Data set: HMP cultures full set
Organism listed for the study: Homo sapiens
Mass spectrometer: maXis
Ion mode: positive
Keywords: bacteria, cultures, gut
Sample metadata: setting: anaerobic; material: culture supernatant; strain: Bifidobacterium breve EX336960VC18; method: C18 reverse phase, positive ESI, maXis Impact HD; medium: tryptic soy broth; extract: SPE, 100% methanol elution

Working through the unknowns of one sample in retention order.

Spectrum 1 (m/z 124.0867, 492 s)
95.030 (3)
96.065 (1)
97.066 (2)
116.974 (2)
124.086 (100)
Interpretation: Ion C6H10N3+, likely [M+H]+ of C6H9N3; structure open.

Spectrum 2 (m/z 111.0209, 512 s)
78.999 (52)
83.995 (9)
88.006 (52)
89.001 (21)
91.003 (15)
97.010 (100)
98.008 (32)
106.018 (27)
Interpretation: Best ion formula, uncertain: C2H8O3P+. A better scan would help confirm this. Much of the strong signal is not assigned to this ion.

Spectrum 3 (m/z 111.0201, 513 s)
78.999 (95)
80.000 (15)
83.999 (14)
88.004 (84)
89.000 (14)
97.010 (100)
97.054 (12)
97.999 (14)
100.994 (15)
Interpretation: Best ion formula, uncertain: C2H8O3P+. A better scan would help confirm this. Much of the strong signal is not assigned to this ion.

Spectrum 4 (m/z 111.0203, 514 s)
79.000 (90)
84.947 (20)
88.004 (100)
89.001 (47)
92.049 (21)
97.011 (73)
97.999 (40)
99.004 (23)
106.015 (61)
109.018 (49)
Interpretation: Best ion formula, uncertain: C2H8O3P+. A better scan would help confirm this. Much of the strong signal is not assigned to this ion.

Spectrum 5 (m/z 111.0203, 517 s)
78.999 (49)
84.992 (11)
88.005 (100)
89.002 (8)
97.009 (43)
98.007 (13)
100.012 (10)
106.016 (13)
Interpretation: Best ion formula, uncertain: C2H8O3P+. A better scan would help confirm this. Much of the strong signal is not assigned to this ion.

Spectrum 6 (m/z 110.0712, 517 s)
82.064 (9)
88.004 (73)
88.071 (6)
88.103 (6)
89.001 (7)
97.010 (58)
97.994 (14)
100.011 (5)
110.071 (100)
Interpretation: Best ion formula, uncertain: C5H8N3+.

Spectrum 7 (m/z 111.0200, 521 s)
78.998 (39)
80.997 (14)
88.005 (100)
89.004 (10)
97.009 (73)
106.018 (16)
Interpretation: Best ion formula, uncertain: C2H8O3P+. A better scan would help confirm this. Much of the strong signal is not assigned to this ion.

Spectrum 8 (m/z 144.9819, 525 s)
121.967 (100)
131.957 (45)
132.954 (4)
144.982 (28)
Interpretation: Best ion formula, uncertain: C2H7ClO3P+. Much of the strong signal is not assigned to this ion.

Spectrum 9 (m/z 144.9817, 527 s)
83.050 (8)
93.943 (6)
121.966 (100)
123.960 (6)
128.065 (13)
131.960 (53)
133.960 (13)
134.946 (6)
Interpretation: Likely inorganic or metal-containing ion. Confidence 0.80.

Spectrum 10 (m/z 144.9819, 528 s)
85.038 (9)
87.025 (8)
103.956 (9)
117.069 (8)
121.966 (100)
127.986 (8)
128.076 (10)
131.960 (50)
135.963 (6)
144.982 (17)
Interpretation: Likely inorganic or metal-containing ion. Confidence 0.80.

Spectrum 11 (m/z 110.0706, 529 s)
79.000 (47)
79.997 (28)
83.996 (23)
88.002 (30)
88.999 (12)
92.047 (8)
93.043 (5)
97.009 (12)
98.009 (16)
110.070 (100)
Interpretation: Ion formula C5H8N3+; adduct and structure open. A better scan would help confirm this.

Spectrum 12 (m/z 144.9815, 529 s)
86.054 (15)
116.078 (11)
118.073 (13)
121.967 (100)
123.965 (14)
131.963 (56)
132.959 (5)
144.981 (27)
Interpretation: Likely inorganic or metal-containing ion. Confidence 0.80.

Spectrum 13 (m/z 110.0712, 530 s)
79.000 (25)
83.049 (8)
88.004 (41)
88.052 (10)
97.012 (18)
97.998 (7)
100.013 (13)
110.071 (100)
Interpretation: Ion formula C5H8N3+; adduct and structure open. A better scan would help confirm this.

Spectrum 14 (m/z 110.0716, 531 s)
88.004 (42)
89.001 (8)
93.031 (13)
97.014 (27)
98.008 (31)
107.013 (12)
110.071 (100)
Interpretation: Ion formula C5H8N3+; adduct and structure open. A better scan would help confirm this.

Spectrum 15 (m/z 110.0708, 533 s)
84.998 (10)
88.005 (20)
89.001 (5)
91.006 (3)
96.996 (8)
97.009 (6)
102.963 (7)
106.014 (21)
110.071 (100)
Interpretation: Ion formula C5H8N3+; adduct and structure open. A better scan would help confirm this.

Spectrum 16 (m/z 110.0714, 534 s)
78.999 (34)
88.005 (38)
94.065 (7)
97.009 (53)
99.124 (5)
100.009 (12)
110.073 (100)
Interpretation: Ion C5H8N3+, likely [M+H]+ of C5H7N3; structure open.

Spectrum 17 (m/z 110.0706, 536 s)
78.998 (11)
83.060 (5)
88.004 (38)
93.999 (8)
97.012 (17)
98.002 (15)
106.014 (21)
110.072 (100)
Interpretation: Ion formula C5H8N3+; adduct and structure open. A better scan would help confirm this.

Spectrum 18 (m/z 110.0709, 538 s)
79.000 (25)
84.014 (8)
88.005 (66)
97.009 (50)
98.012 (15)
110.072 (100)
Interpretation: Ion C5H8N3+, likely [M+H]+ of C5H7N3; structure open. Much of the strong signal is not assigned to this ion.

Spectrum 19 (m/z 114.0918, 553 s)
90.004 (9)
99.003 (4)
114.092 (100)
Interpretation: Ion formula C6H12NO+; adduct and structure open. A better scan would help confirm this.

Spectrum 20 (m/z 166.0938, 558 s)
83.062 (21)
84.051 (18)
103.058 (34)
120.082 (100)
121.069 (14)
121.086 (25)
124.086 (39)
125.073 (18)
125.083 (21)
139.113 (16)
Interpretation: Unknown.

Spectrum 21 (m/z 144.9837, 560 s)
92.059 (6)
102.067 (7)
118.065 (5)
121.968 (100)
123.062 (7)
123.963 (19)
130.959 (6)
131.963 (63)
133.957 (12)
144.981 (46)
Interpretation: Best ion formula, uncertain: C5H2N2NaS+. A better scan would help confirm this. Much of the strong signal is not assigned to this ion.

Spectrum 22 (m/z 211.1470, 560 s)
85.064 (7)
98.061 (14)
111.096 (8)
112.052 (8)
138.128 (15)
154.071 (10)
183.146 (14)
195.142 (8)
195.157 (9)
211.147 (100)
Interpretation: Unknown.

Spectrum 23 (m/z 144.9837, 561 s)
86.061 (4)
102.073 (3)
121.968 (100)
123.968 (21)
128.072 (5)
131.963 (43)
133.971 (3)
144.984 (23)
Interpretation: Best ion formula, uncertain: C5H2N2NaS+. A better scan would help confirm this. Much of the strong signal is not assigned to this ion.

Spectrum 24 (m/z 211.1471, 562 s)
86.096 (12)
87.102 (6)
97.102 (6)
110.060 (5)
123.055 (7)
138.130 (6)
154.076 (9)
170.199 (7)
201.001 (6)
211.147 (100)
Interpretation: By mass alone: 97.102 C7H13+.

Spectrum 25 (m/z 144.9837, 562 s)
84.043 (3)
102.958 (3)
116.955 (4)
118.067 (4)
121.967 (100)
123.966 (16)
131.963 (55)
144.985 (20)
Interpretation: Best ion formula, uncertain: C5H2N2NaS+. A better scan would help confirm this. Much of the strong signal is not assigned to this ion.

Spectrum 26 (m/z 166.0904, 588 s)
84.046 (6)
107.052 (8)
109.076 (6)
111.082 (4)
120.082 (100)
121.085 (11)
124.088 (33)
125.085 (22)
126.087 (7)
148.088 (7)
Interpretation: Best ion formula, uncertain: C6H16NO2S+. A better scan would help confirm this.

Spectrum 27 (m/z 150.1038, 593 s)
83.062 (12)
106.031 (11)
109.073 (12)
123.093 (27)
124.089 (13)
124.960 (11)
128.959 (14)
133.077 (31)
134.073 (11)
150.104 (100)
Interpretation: Best ion formula, uncertain: C8H12N3+. A better scan would help confirm this.

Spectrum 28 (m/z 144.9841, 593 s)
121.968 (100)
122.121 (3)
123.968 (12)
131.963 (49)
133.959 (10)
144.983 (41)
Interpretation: Best ion formula, uncertain: C5H2N2NaS+. A better scan would help confirm this. Much of the strong signal is not assigned to this ion.

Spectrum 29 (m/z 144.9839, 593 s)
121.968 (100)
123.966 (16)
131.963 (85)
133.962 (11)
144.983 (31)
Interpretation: Best ion formula, uncertain: C5H2N2NaS+. A better scan would help confirm this. Much of the strong signal is not assigned to this ion.

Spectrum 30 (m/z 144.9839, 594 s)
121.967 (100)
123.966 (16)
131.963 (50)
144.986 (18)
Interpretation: Best ion formula, uncertain: C5H2N2NaS+. A better scan would help confirm this. Much of the strong signal is not assigned to this ion.

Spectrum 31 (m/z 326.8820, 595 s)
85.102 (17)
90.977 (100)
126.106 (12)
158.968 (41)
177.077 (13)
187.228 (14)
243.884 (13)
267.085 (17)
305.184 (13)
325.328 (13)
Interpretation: By mass alone: 85.102 C6H13+.

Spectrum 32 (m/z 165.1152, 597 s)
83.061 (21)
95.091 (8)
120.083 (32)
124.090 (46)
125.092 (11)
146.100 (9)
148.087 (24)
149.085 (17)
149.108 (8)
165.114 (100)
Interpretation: Precursor loses NH3 to 148.087. By mass alone: 83.061 C4H7N2+.

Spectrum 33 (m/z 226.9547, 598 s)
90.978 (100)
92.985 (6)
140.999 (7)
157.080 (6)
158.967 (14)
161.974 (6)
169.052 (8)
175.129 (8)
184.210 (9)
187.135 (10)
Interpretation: Probably not a sample metabolite as such: salt cluster ion, C3HO4F3Na3+. Confidence 0.97.

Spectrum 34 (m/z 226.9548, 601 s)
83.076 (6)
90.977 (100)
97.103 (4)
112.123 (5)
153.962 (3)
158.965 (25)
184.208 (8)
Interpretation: Likely inorganic or metal-containing ion. A better scan would help confirm this. Confidence 0.62.
